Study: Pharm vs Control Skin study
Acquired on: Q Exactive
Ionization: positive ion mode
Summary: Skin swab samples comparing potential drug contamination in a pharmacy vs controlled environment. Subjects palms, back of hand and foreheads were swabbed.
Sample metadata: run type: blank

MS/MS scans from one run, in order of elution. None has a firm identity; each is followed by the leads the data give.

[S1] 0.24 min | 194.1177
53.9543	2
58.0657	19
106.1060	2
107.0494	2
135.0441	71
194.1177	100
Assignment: Tentatively (4-carboxyphenyl)methyl-trimethylazanium, C[N+](C)(C)Cc1ccc(C(=O)O)cc1 (C11H16NO2, [M]+). (p = 0.58).
Candidates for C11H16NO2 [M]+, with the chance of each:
  (4-carboxyphenyl)methyl-trimethylazanium, C[N+](C)(C)Cc1ccc(C(=O)O)cc1 0.58
  (3-carboxyphenyl)methyl-trimethylazanium, C[N+](C)(C)Cc1cccc(C(=O)O)c1 0.06
  other 0.36
Peak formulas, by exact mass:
  m/z 194.1177 precursor
  m/z 135.0441 C8H7O2+ loss of C3H9N
  m/z 58.0657 C3H8N+ loss of C8H8O2

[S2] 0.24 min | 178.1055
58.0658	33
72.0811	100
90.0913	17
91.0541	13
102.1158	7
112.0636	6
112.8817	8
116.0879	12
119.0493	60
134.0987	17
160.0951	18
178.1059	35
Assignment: Precursor loses H2O to 160.0951. Small ions: 90.0913 C4H12NO+. No formula scored well. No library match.

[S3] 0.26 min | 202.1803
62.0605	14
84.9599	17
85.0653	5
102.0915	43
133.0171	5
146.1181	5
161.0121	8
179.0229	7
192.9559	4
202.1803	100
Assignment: Tentatively 4-Hydroxy-1-(2-hydroxyethyl)-2,2,6,6-tetramethylpiperidine, CC1(C)CC(O)CC(C)(C)N1CCO (C11H23NO2, [M+H]+). (p = 0.65).
Candidates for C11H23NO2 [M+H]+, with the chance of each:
  4-Hydroxy-1-(2-hydroxyethyl)-2,2,6,6-tetramethylpiperidine, CC1(C)CC(O)CC(C)(C)N1CCO 0.65
  other 0.35
Peak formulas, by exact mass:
  m/z 202.1803 precursor
  m/z 146.1181 C7H16NO2+ loss of C4H8
  m/z 102.0915 C5H12NO+ loss of C6H12O
  m/z 85.0653 C5H9O+ loss of C6H15NO
  m/z 62.0605 C2H8NO+ loss of C9H16O

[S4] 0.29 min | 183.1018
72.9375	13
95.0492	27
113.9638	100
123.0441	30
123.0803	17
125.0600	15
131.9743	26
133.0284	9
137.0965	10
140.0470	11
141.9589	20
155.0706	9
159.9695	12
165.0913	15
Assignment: Likely formula C10H14O3 ([M+H]+, ion C10H15O3+). Much of the strong signal is not assigned to this ion.

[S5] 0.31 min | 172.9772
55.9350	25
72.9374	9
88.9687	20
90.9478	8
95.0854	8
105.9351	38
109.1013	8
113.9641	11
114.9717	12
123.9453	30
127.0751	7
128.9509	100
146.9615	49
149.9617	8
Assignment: Reads as inorganic or metal-containing ion. (p = 0.80)

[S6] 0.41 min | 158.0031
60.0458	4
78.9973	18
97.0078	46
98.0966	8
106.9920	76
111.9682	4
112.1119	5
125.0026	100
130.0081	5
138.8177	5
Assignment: No formula scored well. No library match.

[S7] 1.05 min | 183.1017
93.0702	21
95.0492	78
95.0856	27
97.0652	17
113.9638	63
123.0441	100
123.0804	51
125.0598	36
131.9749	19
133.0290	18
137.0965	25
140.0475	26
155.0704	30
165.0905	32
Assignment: Likely formula C10H14O3 ([M+H]+, ion C10H15O3+). (p = 0.80).
Peak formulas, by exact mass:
  m/z 165.0905 C10H13O2+ loss of H2O
  m/z 155.0704 C8H11O3+ loss of C2H4
  m/z 140.0475 C7H8O3+•
  m/z 137.0965 C9H13O+ loss of CH2O2
  m/z 125.0598 C7H9O2+ loss of C3H6O
  m/z 123.0804 C8H11O+ loss of C2H4O2
  m/z 123.0441 C7H7O2+ loss of C3H8O
  m/z 97.0652 C6H9O+ loss of C4H6O2
  m/z 95.0856 C7H11+ loss of C3H4O3
  m/z 95.0492 C6H7O+ loss of C4H8O2
  m/z 93.0702 C7H9+ loss of C3H6O3

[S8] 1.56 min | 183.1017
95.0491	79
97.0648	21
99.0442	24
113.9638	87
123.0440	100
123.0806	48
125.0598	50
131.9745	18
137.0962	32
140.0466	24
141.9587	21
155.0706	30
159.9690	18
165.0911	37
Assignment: Likely formula C10H14O3 ([M+H]+, ion C10H15O3+). (p = 0.81).
Peak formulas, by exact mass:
  m/z 165.0911 C10H13O2+ loss of H2O
  m/z 155.0706 C8H11O3+ loss of C2H4
  m/z 140.0466 C7H8O3+•
  m/z 137.0962 C9H13O+ loss of CH2O2
  m/z 125.0598 C7H9O2+ loss of C3H6O
  m/z 123.0806 C8H11O+ loss of C2H4O2
  m/z 123.0440 C7H7O2+ loss of C3H8O
  m/z 99.0442 C5H7O2+ loss of C5H8O
  m/z 97.0648 C6H9O+ loss of C4H6O2
  m/z 95.0491 C6H7O+ loss of C4H8O2

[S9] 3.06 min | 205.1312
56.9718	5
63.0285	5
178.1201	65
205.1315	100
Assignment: Likely formula C10H18N2O ([M+Na]+, ion C10H18N2NaO+). (p = 0.73).
Peak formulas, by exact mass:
  m/z 205.1315 precursor
  m/z 178.1201 C9H17NNaO+ loss of HCN

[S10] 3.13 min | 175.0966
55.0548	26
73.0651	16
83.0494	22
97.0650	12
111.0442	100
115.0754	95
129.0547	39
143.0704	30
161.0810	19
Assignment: [M+H]+ of C8H14O4, probably Dimethyl adipate, COC(=O)CCCCC(=O)OC. Likely class: Fatty Acyls. (p = 0.76).
Candidates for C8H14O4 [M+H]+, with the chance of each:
  Dimethyl adipate, COC(=O)CCCCC(=O)OC 0.76
  other 0.24
Peak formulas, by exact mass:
  m/z 161.0810 C7H13O4+ loss of CH2
  m/z 143.0704 C7H11O3+ loss of CH4O
  m/z 129.0547 C6H9O3+ loss of C2H6O
  m/z 115.0754 C6H11O2+ loss of C2H4O2
  m/z 111.0442 C6H7O2+ loss of C2H8O2
  m/z 97.0650 C6H9O+ loss of C2H6O3
  m/z 83.0494 C5H7O+ loss of C3H8O3
  m/z 73.0651 C4H9O+ loss of C4H6O3
  m/z 55.0548 C4H7+ loss of C4H8O4

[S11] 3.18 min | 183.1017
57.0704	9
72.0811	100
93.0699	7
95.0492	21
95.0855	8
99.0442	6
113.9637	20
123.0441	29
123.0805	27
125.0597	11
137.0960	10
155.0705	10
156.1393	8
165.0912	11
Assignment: The ion is C10H15O3+. Much of the strong signal is not assigned to this ion.

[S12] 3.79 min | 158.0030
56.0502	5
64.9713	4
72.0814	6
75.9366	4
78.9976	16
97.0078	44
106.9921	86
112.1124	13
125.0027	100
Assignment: No formula scored well. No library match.

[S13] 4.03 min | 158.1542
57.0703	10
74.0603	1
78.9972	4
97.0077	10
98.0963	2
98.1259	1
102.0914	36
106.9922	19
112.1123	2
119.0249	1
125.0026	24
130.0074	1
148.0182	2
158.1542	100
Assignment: Likely formula C9H19NO ([M+H]+, ion C9H20NO+).

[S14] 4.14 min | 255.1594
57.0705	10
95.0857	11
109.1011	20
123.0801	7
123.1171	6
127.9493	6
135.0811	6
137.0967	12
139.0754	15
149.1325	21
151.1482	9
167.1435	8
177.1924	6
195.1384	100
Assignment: Likely formula C14H22O4 ([M+H]+, ion C14H23O4+). (p = 0.89).
Peak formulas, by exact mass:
  m/z 195.1384 C12H19O2+ loss of C2H4O2
  m/z 167.1435 C11H19O+ loss of C3H4O3
  m/z 151.1482 C11H19+ loss of C3H4O4
  m/z 149.1325 C11H17+ loss of C3H6O4
  m/z 139.0754 C8H11O2+ loss of C6H12O2
  m/z 137.0967 C9H13O+ loss of C5H10O3
  m/z 135.0811 C9H11O+ loss of C5H12O3
  m/z 123.1171 C9H15+ loss of C5H8O4
  m/z 123.0801 C8H11O+ loss of C6H12O3
  m/z 109.1011 C8H13+ loss of C6H10O4
  m/z 95.0857 C7H11+ loss of C7H12O4
  m/z 57.0705 C4H9+ loss of C10H14O4

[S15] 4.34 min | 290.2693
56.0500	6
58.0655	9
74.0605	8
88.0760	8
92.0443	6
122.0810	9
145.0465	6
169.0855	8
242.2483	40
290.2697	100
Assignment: Likely formula C16H35NO3 ([M+H]+, ion C16H36NO3+). Likely class: Organonitrogen compounds. (p = 0.86).
Candidates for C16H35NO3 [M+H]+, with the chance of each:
  N,N-bis(2-hydroxyethyl)dodecan-1-amine oxide, CCCCCCCCCCCC[N+]([O-])(CCO)CCO 0.49
  other 0.51
Peak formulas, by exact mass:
  m/z 290.2697 precursor
  m/z 242.2483 C15H32NO+ loss of CH4O2
  m/z 122.0810 C4H12NO3+ loss of C12H24
  m/z 88.0760 C4H10NO+
  m/z 74.0605 C3H8NO+
  m/z 58.0655 C3H8N+
  m/z 56.0500 C3H6N+

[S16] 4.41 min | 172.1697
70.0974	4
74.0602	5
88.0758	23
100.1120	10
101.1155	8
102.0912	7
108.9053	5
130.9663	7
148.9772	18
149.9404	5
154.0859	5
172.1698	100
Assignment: Likely formula C10H21NO ([M+H]+, ion C10H22NO+).

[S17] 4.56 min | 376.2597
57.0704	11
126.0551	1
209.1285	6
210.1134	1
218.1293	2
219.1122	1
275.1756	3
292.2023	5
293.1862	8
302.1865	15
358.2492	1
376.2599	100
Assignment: [M+H]+ of C21H33N3O3, probably CC(C)(C)C(=O)Nc1cc(NC(=O)C(C)(C)C)cc(NC(=O)C(C)(C)C)c1. (p = 0.74).
Candidates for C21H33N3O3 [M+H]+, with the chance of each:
  CC(C)(C)C(=O)Nc1cc(NC(=O)C(C)(C)C)cc(NC(=O)C(C)(C)C)c1 0.74
  other 0.26
Peak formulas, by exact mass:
  m/z 376.2599 precursor
  m/z 358.2492 C21H32N3O2+ loss of H2O
  m/z 302.1865 C17H24N3O2+ loss of C4H10O
  m/z 293.1862 C16H25N2O3+ loss of C5H9N
  m/z 292.2023 C16H26N3O2+ loss of C5H8O
  m/z 275.1756 C16H23N2O2+ loss of C5H11NO
  m/z 219.1122 C12H15N2O2+ loss of C9H19NO
  m/z 218.1293 C12H16N3O+ loss of C9H18O2
  m/z 210.1134 C11H16NO3+ loss of C10H18N2
  m/z 209.1285 C11H17N2O2+ loss of C10H17NO
  m/z 126.0551 C6H8NO2+
  m/z 57.0704 C4H9+

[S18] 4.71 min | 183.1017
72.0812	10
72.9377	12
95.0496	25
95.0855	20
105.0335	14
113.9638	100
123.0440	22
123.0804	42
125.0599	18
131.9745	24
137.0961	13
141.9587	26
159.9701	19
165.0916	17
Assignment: Likely formula C10H14O3 ([M+H]+, ion C10H15O3+). Much of the strong signal is not assigned to this ion.

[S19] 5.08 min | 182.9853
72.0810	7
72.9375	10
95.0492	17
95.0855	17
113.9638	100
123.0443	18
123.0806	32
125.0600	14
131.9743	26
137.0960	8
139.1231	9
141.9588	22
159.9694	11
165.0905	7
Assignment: Likely iron adduct ion: FeC5H7N2O2+. This scan alone may not settle the call. (p = 0.92)

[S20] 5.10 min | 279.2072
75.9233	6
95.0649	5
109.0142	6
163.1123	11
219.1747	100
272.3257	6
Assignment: Ion formula probably C16H27N2O2+. (p = 0.83).
Peak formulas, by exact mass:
  m/z 219.1747 C15H23O+ loss of CH4N2O
  m/z 163.1123 C11H15O+ loss of C5H12N2O

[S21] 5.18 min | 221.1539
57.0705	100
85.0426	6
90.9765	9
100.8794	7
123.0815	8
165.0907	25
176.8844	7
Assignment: [M+H]+ of C14H20O2, probably 2,6-Di-tert-butyl-1,4-benzoquinone, CC(C)(C)C1=CC(=O)C=C(C(C)(C)C)C1=O. Likely class: Prenol lipids. (p = 0.79).
Candidates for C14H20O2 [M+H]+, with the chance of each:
  2,6-Di-tert-butyl-1,4-benzoquinone, CC(C)(C)C1=CC(=O)C=C(C(C)(C)C)C1=O 0.79
  CC(C)(C)C1=CC(=O)C(C(C)(C)C)=CC1=O 0.08
  other 0.13
Peak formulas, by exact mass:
  m/z 165.0907 C10H13O2+ loss of C4H8
  m/z 123.0815 C8H11O+ loss of C6H10O
  m/z 57.0705 C4H9+ loss of C10H12O2

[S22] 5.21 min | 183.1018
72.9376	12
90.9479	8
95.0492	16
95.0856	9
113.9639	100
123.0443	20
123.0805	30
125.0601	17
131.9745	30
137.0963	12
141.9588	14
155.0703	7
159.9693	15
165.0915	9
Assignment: Likely formula C10H14O3 ([M+H]+, ion C10H15O3+). Much of the strong signal is not assigned to this ion.

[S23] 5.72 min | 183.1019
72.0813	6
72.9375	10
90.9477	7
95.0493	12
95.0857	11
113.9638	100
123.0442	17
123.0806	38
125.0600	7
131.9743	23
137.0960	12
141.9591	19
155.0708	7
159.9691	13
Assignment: Likely formula C10H14O3 ([M+H]+, ion C10H15O3+). Much of the strong signal is not assigned to this ion.

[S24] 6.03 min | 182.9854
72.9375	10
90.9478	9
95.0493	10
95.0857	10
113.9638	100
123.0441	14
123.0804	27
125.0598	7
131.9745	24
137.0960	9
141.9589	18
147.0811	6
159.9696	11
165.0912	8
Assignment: Reads as inorganic or metal-containing ion. This scan alone may not settle the call. (p = 0.78)

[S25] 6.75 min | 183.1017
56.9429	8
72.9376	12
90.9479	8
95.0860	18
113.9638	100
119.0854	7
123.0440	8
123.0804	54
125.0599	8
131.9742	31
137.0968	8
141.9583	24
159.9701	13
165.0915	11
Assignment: Likely formula C10H14O3 ([M+H]+, ion C10H15O3+). Much of the strong signal is not assigned to this ion.

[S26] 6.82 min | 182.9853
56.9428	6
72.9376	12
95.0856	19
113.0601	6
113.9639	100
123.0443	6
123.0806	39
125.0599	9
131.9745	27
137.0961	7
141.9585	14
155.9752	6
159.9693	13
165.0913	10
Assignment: Reads as inorganic or metal-containing ion. (p = 0.80)

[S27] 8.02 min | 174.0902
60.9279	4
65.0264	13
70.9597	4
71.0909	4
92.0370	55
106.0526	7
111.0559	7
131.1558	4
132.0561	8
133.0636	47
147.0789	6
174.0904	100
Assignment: Precursor loses HCN to 147.0789. Small ions: 132.0561 C7H6N3+. No formula scored well. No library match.

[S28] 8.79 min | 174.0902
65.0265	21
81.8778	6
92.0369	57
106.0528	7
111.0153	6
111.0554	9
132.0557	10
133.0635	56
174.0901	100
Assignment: Small ions: 132.0557 C7H6N3+. No formula scored well. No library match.

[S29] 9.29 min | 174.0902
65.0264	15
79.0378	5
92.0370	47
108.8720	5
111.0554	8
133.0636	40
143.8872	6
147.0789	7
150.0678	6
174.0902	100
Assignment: Precursor loses HCN to 147.0789. No formula scored well. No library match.
